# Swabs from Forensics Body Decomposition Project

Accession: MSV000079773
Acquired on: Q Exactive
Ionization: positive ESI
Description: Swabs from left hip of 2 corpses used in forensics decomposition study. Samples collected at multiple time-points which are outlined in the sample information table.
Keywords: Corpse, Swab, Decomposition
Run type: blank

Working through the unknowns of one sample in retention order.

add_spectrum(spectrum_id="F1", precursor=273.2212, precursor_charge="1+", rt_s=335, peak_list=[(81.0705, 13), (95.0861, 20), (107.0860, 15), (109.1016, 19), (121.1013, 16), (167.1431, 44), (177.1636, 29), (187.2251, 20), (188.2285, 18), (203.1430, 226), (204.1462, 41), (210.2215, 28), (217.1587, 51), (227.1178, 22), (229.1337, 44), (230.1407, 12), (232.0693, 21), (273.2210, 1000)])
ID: Ion C19H29O+, likely [M+H]+ of C19H28O; structure open.
Peak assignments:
273.2210: C19H29O+ (precursor)
217.1587: C15H21O+
203.1430: C14H19O+
177.1636: C13H21+
167.1431: C11H19O+
121.1013: C9H13+
109.1016: C8H13+
107.0860: C8H11+
95.0861: C7H11+
81.0705: C6H9+

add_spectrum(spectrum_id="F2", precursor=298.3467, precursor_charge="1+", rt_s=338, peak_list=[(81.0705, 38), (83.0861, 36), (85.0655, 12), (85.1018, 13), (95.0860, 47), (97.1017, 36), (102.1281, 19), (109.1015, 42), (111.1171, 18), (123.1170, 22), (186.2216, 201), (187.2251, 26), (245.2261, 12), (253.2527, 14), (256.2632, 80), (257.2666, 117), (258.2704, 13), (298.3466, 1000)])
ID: Composition C20H44N+; not identified further.

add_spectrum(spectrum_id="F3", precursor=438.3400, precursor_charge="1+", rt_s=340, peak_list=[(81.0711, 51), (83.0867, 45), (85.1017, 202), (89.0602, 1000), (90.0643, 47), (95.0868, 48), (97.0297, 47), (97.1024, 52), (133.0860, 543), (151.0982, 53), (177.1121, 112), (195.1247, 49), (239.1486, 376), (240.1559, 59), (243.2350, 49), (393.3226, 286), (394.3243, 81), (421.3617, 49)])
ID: Fragments with one fitting formula: 151.0982 C7H11N4+, 89.0602 C4H9O2+, 85.1017 C6H13+. Often a marker: 89.0602 (polyethylene glycol unit); isomers are possible.

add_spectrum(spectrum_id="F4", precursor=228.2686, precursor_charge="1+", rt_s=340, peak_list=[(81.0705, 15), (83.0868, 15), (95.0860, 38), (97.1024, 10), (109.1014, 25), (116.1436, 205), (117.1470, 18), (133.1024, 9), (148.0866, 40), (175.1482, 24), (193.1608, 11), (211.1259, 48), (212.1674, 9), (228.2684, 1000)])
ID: Composition C15H34N+; not identified further. Likely class: Organonitrogen compounds. This scan alone may not settle the call.
Peak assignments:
228.2684: C15H34N+ (precursor)
116.1436: C7H18N+
97.1024: C7H13+

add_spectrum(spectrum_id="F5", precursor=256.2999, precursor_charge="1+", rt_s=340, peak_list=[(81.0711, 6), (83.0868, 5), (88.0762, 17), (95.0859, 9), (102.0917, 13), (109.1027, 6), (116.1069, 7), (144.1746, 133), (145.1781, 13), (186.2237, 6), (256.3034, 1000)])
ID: Fragments with one fitting formula: 144.1746 C9H22N+. Formula candidates: C17H38N+, score 0.56.

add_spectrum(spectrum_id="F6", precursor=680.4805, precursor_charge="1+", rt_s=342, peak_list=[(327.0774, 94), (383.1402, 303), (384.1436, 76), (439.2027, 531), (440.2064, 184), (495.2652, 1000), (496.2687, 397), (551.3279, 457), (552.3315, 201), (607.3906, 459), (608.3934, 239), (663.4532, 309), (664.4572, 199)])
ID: [M+NH4]+ of C42H63O4P, probably Tris(2,4-di-tert-butylphenyl)phosphate, CC(C)(C)c1ccc(OP(=O)(Oc2ccc(C(C)(C)C)cc2C(C)(C)C)Oc2ccc(C(C)(C)C)cc2C(C)(C)C)c(C(C)(C)C)c1. Likely class: Organic phosphoric acids and derivatives.
Peak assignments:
663.4532: C42H64O4P+
607.3906: C38H56O4P+
551.3279: C34H48O4P+
495.2652: C30H40O4P+
439.2027: C26H32O4P+
383.1402: C22H24O4P+
327.0774: C18H16O4P+
Ranked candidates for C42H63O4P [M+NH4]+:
0.86 Tris(2,4-di-tert-butylphenyl)phosphate, CC(C)(C)c1ccc(OP(=O)(Oc2ccc(C(C)(C)C)cc2C(C)(C)C)Oc2ccc(C(C)(C)C)cc2C(C)(C)C)c(C(C)(C)C)c1
0.14 something else

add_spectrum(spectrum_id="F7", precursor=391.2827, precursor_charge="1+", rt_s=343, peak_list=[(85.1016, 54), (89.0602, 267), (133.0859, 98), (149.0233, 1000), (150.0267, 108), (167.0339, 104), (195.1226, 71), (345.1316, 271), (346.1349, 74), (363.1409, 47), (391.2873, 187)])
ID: Ion formula probably C24H39O4+. Likely class: Benzene and substituted derivatives.
Peak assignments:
391.2873: C24H39O4+ (precursor)
167.0339: C8H7O4+
149.0233: C8H5O3+
85.1016: C6H13+

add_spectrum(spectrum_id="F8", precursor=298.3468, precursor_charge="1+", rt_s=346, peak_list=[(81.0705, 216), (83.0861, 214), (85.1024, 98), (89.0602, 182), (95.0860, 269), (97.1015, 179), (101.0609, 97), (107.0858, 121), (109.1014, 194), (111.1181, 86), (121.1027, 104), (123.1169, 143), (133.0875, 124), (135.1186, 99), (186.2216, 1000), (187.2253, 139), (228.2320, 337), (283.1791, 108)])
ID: Fragments with one fitting formula: 97.1015 C7H13+, 95.0860 C7H11+, 89.0602 C4H9O2+, 83.0861 C6H11+, 81.0705 C6H9+. Often a marker: 89.0602 (polyethylene glycol unit); isomers are possible.

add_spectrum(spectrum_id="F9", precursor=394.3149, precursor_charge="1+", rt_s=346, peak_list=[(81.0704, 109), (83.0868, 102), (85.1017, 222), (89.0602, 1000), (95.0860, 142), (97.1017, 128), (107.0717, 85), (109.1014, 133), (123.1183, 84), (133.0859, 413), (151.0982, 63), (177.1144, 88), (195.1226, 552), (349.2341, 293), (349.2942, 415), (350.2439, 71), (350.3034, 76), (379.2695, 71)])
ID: Ion C20H44NO6+, likely [M+NH4]+ of C20H40O6; structure open. Likely class: Carboxylic acids and derivatives.
Peak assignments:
349.2942: C19H41O5+
195.1226: C8H19O5+
133.0859: C6H13O3+
109.1014: C8H13+
97.1017: C7H13+
95.0860: C7H11+
89.0602: C4H9O2+
85.1017: C6H13+
81.0704: C6H9+
Ranked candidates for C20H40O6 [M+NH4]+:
0.11 CCCCCCCCCCCOCCOCCOCCOCCOC=O (in silico)
0.03 CCCCCCCCC=COCCOCCOCCOCCOCCO (in silico)
0.86 something else

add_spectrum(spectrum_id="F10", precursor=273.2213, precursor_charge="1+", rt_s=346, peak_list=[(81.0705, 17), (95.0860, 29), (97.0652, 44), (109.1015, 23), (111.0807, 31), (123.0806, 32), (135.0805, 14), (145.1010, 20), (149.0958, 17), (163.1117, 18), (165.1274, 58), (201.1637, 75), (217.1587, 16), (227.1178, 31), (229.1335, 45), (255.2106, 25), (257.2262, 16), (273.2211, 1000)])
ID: Ion C19H29O+, likely [M+H]+ of C19H28O; structure open.
Peak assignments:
273.2211: C19H29O+ (precursor)
255.2106: C19H27+
217.1587: C15H21O+
201.1637: C15H21+
165.1274: C11H17O+
163.1117: C11H15O+
149.0958: C10H13O+
145.1010: C11H13+
135.0805: C9H11O+
123.0806: C8H11O+
111.0807: C7H11O+
109.1015: C8H13+
97.0652: C6H9O+
95.0860: C7H11+
81.0705: C6H9+

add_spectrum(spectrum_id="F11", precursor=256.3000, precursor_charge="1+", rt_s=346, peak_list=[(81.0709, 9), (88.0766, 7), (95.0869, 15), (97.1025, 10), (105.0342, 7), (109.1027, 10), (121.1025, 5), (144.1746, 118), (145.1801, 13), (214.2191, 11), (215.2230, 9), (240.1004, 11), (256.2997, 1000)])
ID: Composition C17H38N+; not identified further. Likely class: Organonitrogen compounds. This scan alone may not settle the call.
Peak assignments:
256.2997: C17H38N+ (precursor)
144.1746: C9H22N+

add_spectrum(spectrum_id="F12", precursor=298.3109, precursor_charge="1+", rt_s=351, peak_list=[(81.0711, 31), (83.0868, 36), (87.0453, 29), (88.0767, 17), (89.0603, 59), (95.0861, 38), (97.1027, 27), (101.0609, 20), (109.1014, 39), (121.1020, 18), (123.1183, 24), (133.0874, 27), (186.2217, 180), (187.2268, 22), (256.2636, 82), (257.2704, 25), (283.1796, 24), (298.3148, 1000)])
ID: Neutral losses: C3H6 to 256.2636. Fragments with one fitting formula: 95.0861 C7H11+, 89.0603 C4H9O2+. Often a marker: 89.0603 (polyethylene glycol unit); isomers are possible.

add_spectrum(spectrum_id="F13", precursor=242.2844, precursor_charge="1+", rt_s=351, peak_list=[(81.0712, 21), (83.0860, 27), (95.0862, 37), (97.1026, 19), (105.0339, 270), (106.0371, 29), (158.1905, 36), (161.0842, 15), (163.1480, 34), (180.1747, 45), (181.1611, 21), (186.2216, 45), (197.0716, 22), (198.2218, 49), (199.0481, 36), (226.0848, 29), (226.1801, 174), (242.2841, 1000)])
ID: Ion formula probably C16H36N+. The call may need more than this one scan.

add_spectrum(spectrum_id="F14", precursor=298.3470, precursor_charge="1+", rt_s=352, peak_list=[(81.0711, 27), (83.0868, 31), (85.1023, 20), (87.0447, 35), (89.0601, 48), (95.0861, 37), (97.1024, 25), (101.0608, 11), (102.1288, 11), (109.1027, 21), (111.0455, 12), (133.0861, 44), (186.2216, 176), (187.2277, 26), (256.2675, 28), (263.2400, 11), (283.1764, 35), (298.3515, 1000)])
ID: Fragments with one fitting formula: 95.0861 C7H11+, 89.0601 C4H9O2+, 87.0447 C4H7O2+. Often a marker: 89.0601 (polyethylene glycol unit); isomers are possible.

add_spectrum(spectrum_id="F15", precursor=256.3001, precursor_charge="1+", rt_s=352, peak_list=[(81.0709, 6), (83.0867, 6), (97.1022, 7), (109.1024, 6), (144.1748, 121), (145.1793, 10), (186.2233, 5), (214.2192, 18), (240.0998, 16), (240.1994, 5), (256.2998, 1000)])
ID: Composition C17H38N+; not identified further. Likely class: Organonitrogen compounds. This scan alone may not settle the call.
Peak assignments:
256.2998: C17H38N+ (precursor)
144.1748: C9H22N+
97.1022: C7H13+
83.0867: C6H11+
